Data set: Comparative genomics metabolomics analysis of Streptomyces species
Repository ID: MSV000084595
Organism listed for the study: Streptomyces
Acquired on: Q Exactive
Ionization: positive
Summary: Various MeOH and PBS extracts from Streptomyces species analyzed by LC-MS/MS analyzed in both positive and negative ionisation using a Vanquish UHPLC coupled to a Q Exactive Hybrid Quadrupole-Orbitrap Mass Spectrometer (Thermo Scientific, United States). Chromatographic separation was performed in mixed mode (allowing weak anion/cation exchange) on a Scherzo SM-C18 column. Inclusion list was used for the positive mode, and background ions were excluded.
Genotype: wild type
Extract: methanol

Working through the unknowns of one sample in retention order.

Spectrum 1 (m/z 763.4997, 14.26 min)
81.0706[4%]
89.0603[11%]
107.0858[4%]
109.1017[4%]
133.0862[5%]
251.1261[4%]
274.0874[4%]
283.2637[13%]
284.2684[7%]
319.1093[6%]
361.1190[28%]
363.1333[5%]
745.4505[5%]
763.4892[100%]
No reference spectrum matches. No formula scored well. Low-mass fragments fit 133.0862 C6H13O3+, 109.1017 C8H13+, 107.0858 C8H11+, 89.0603 C4H9O2+. Possible markers: 133.0862 (polyethylene glycol unit), 89.0603 (polyethylene glycol unit).

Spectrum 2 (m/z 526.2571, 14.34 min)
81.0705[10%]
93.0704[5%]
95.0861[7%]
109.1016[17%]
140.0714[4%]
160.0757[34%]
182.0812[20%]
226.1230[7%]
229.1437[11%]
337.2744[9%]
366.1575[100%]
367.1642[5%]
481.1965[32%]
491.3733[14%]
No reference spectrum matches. No formula scored well. Low-mass fragments fit 109.1016 C8H13+, 95.0861 C7H11+, 93.0704 C7H9+, 81.0705 C6H9+.

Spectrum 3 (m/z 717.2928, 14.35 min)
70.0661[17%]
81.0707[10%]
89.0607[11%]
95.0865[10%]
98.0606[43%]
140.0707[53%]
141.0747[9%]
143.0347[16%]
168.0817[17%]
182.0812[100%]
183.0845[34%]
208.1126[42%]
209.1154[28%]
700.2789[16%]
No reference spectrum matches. No formula scored well. Low-mass fragments fit 140.0707 C7H10NO2+, 98.0606 C5H8NO+.

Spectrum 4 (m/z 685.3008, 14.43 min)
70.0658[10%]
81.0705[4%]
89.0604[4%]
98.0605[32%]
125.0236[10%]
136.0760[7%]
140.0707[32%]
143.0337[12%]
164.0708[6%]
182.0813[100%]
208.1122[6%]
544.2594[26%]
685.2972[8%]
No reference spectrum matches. Tentative formulas, best first: C28H49N2O17+ (88% of fragment height). Low-mass fragments fit 140.0707 C7H10NO2+, 136.0760 C8H10NO+, 125.0236 C6H5O3+, 98.0605 C5H8NO+.

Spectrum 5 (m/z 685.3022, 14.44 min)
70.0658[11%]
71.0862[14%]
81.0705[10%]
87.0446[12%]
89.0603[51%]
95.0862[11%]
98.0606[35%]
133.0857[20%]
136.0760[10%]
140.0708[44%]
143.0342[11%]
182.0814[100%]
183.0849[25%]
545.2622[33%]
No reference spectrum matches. No formula scored well. Low-mass fragments fit 143.0342 C6H7O4+, 140.0708 C7H10NO2+, 136.0760 C8H10NO+, 133.0857 C6H13O3+, 98.0606 C5H8NO+, 89.0603 C4H9O2+, 87.0446 C4H7O2+, 81.0705 C6H9+. Possible markers: 133.0857 (polyethylene glycol unit), 89.0603 (polyethylene glycol unit).

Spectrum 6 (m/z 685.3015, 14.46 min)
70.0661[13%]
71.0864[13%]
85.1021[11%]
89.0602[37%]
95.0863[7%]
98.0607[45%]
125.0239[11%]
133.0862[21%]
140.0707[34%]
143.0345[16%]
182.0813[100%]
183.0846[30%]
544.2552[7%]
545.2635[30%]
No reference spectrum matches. No formula scored well. Low-mass fragments fit 143.0345 C6H7O4+, 140.0707 C7H10NO2+, 133.0862 C6H13O3+, 125.0239 C6H5O3+, 98.0607 C5H8NO+, 89.0602 C4H9O2+. Possible markers: 133.0862 (polyethylene glycol unit), 89.0602 (polyethylene glycol unit).

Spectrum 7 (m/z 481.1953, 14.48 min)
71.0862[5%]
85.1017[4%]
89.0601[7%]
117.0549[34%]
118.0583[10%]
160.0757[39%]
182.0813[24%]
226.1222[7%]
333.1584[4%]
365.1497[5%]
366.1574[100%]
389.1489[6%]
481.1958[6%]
Tentative composition C26H29N2O7+. (p = 0.70).
Peak formulas, by exact mass: 71.0862: C5H11+ | 85.1017: C6H13+ | 117.0549: C5H9O3+ | 160.0757: C10H10NO+ | 182.0813: C9H12NO3+ | 226.1222: C15H16NO+ | 365.1497: C21H21N2O4+ | 366.1574: C21H22N2O4+• | 481.1958: C26H29N2O7+ (precursor)

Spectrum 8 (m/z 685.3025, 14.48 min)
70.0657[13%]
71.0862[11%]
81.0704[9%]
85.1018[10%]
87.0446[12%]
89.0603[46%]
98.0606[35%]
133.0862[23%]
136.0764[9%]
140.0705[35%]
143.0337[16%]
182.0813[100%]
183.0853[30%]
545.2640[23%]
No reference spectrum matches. No formula scored well. Low-mass fragments fit 140.0705 C7H10NO2+, 133.0862 C6H13O3+, 98.0606 C5H8NO+, 89.0603 C4H9O2+, 87.0446 C4H7O2+, 81.0704 C6H9+. Possible markers: 133.0862 (polyethylene glycol unit), 89.0603 (polyethylene glycol unit).

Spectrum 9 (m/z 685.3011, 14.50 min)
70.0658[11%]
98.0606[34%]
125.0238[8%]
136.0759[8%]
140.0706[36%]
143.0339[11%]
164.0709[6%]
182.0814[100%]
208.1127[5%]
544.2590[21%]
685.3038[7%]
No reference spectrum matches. No formula scored well. Low-mass fragments fit 143.0339 C6H7O4+, 140.0706 C7H10NO2+, 136.0759 C8H10NO+, 125.0238 C6H5O3+, 98.0606 C5H8NO+.

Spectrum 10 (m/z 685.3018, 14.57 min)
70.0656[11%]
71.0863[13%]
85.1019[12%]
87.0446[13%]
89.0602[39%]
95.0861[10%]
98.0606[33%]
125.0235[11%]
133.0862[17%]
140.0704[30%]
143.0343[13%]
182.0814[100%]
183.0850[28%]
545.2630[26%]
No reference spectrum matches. No formula scored well. Low-mass fragments fit 143.0343 C6H7O4+, 140.0704 C7H10NO2+, 133.0862 C6H13O3+, 125.0235 C6H5O3+, 98.0606 C5H8NO+, 95.0861 C7H11+, 89.0602 C4H9O2+, 87.0446 C4H7O2+, 70.0656 C4H8N+. Possible markers: 133.0862 (polyethylene glycol unit), 89.0602 (polyethylene glycol unit).

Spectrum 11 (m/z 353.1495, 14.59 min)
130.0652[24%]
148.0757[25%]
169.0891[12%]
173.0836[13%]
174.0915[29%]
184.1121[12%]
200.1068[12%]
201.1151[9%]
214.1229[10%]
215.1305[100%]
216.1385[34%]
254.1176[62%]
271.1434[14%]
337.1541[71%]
Probably not a sample metabolite as such: calcium adduct ion, CaC14H25N4O4+. (p = 0.61)

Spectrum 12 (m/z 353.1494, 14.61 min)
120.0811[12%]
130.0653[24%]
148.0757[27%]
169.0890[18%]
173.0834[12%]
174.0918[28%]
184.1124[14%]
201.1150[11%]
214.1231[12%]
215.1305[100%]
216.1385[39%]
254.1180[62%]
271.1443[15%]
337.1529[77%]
Probably not a sample metabolite as such: calcium adduct ion, CaC14H25N4O4+. (p = 0.61)

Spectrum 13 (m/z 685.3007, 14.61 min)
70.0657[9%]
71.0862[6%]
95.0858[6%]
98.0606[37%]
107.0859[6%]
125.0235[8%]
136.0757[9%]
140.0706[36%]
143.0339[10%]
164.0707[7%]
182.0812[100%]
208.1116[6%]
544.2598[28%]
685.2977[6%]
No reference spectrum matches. Tentative formulas, best first: C28H49N2O17+ (88% of fragment height). Low-mass fragments fit 143.0339 C6H7O4+, 140.0706 C7H10NO2+, 136.0757 C8H10NO+, 125.0235 C6H5O3+, 107.0859 C8H11+, 98.0606 C5H8NO+, 95.0858 C7H11+.

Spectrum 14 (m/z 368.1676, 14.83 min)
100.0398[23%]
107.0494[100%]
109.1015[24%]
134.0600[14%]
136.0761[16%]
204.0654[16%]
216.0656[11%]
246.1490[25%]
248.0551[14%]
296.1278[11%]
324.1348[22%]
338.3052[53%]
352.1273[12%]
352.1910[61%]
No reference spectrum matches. No formula scored well. Low-mass fragments fit 136.0761 C8H10NO+, 134.0600 C8H8NO+, 109.1015 C8H13+, 107.0494 C7H7O+, 100.0398 C4H6NO2+. Possible markers: 136.0761 (tyrosine immonium).

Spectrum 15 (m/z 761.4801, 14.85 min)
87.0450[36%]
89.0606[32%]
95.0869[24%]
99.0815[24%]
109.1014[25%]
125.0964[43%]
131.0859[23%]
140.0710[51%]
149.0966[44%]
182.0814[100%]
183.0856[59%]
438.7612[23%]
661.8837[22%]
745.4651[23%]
Tentative composition C38H69N2O13+. (p = 0.53).
Candidates for C38H65NO13 [M+NH4]+, with the chance of each: CCNC(=O)OCC1(O)OC(C2CC(C)C(C3(CO)CCC(C4(C)CCC5(CC(O)C(C)C(C(C)C(OC)C(C)C(=O)O)O5)O4)O3)O2)C(C)CC1C: 35% | none of these: 65%
Peak formulas, by exact mass: 87.0450: C4H7O2+ | 89.0606: C4H9O2+ | 99.0815: C6H11O+ | 109.1014: C8H13+ | 125.0964: C8H13O+ | 131.0859: C10H11+ | 140.0710: C7H10NO2+ | 149.0966: C10H13O+ | 182.0814: C9H12NO3+
